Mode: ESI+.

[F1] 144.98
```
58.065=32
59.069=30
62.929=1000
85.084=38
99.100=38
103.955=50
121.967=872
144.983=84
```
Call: Likely inorganic or metal-containing ion. This scan alone may not settle the call. Confidence 0.78. Retention 9.5 min.

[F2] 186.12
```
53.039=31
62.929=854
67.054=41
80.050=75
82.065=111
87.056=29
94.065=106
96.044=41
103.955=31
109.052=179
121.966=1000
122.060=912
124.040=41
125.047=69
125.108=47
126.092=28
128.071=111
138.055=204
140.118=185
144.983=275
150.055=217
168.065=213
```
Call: No confident formula. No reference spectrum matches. Retention 9.4 min.

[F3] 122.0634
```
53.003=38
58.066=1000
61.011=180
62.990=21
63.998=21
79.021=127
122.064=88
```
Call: Low-mass fragments fit 58.066 C3H8N+. No confident formula. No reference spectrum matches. Retention 9.5 min.

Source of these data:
Organism or sample type: Homo sapiens
MS platform: Q Exactive
Sample metadata: extract: chloroform/methanol/water (1:3:1); smoking: NonSmoker; material: urine; clinical group: resistant hypertension patients; method: pHILIC, Q Exactive, positive mode MS/MS
Study: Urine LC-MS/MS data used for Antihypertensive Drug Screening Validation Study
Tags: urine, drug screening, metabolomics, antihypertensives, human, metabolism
